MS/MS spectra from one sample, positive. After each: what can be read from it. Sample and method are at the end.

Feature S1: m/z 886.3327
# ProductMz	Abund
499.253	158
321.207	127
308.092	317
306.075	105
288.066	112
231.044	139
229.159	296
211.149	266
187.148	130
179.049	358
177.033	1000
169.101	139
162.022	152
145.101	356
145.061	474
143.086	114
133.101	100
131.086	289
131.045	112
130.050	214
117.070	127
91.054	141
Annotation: Fragments with one fitting formula: 169.101 C13H13+, 145.101 C11H13+, 145.061 C5H9N2O3+, 143.086 C11H11+, 133.101 C10H13+, 131.086 C10H11+, 130.050 C5H8NO3+, 117.070 C9H9+, 91.054 C7H7+. Formula: undetermined. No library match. Retention time: 6.0 min.

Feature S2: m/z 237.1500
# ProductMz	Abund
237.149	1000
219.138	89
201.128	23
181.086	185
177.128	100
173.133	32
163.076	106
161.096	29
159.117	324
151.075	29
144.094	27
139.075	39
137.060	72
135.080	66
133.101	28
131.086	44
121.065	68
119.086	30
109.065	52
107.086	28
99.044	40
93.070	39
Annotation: Fragments with one fitting formula: 173.133 C13H17+, 159.117 C12H15+, 135.080 C9H11O+, 133.101 C10H13+, 131.086 C10H11+, 121.065 C8H9O+, 119.086 C9H11+, 109.065 C7H9O+, 107.086 C8H11+, 99.044 C5H7O2+, 93.070 C7H9+. Formula: undetermined. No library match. Retention time: 6.1 min.

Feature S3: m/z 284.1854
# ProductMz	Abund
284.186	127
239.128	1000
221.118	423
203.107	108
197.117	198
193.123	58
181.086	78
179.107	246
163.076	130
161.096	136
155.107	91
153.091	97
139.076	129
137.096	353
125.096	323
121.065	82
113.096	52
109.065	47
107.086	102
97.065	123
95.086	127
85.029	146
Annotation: Losses from the precursor: C2H7N to 239.128. Ranked ion formulas (unconfirmed): C15H26NO4+ (91% of fragment height). Assuming C15H26NO4+: peaks explained: 239.128 C13H19O4+, 221.118 C13H17O3+, 203.107 C13H15O2+, 197.117 C11H17O3+, 193.123 C12H17O2+, 181.086 C10H13O3+, 179.107 C11H15O2+, 155.107 C9H15O2+, 153.091 C9H13O2+, 139.076 C8H11O2+, 137.096 C9H13O+, 125.096 C8H13O+, 121.065 C8H9O+, 113.096 C7H13O+, 109.065 C7H9O+, 107.086 C8H11+, 97.065 C6H9O+, 95.086 C7H11+, 85.029 C4H5O2+. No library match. Retention time: 6.1 min.

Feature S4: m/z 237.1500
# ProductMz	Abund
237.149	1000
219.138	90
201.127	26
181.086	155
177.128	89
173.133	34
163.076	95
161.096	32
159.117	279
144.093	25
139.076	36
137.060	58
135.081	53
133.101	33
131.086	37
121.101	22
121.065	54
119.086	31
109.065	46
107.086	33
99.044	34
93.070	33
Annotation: Fragments with one fitting formula: 173.133 C13H17+, 159.117 C12H15+, 139.076 C8H11O2+, 137.060 C8H9O2+, 135.081 C9H11O+, 133.101 C10H13+, 131.086 C10H11+, 121.101 C9H13+, 121.065 C8H9O+, 119.086 C9H11+, 109.065 C7H9O+, 107.086 C8H11+, 99.044 C5H7O2+, 93.070 C7H9+. Formula: undetermined. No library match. Retention time: 6.2 min.

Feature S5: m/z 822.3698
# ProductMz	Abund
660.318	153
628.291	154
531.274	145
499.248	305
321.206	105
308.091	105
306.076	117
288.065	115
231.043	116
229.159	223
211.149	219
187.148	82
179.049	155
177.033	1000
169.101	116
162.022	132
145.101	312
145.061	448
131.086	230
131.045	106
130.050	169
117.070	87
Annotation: Losses from the precursor: C6H10O5 to 660.318. Fragments with one fitting formula: 169.101 C13H13+, 145.101 C11H13+, 145.061 C5H9N2O3+, 131.086 C10H11+, 130.050 C5H8NO3+, 117.070 C9H9+. Formula: undetermined. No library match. Retention time: 6.2 min.

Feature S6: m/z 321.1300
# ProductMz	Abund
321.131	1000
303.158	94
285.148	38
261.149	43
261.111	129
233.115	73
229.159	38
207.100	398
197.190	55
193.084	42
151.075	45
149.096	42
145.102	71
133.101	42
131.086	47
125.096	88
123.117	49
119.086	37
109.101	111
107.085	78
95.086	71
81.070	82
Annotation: Best ion formula, uncertain: C15H22NaO6+. Estimated probability 0.75. Retention time: 6.2 min.
Fragment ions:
m/z 81.070 C6H9+
m/z 95.086 C7H11+
m/z 107.085 C8H11+
m/z 109.101 C8H13+
m/z 119.086 C9H11+
m/z 123.117 C9H15+
m/z 125.096 C8H13O+
m/z 131.086 C10H11+
m/z 133.101 C10H13+
m/z 145.102 C11H13+
m/z 149.096 C10H13O+
m/z 151.075 C9H11O2+
m/z 193.084 C9H14NaO3+
m/z 207.100 C10H16NaO3+
m/z 233.115 C12H18NaO3+ (loss of C3H4O3)
m/z 261.111 C13H18NaO4+ (loss of C2H4O2)
m/z 321.131 C15H22NaO6+ precursor

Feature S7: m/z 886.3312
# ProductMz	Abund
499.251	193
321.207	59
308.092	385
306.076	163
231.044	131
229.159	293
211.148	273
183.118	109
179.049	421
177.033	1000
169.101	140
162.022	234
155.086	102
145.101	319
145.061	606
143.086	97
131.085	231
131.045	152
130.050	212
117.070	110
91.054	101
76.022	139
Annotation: Fragments with one fitting formula: 169.101 C13H13+, 155.086 C12H11+, 145.101 C11H13+, 145.061 C5H9N2O3+, 143.086 C11H11+, 131.085 C10H11+, 130.050 C5H8NO3+, 117.070 C9H9+, 91.054 C7H7+. Formula: undetermined. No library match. Retention time: 6.3 min.

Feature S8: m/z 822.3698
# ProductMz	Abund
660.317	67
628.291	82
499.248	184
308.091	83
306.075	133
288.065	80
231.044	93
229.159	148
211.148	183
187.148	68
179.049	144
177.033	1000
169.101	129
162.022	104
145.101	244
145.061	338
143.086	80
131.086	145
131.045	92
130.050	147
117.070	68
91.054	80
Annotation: Fragments with one fitting formula: 169.101 C13H13+, 145.101 C11H13+, 145.061 C5H9N2O3+, 143.086 C11H11+, 131.086 C10H11+, 130.050 C5H8NO3+, 117.070 C9H9+, 91.054 C7H7+. Formula: undetermined. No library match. Retention time: 6.4 min.

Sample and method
Organism: Pseudo-nitzschia hasleana
Acquired on: Q-Exactive
Run details: extract: unfiltered; material: culture dissolved organic matter
Title: Pseudonitzschia Metabolomes
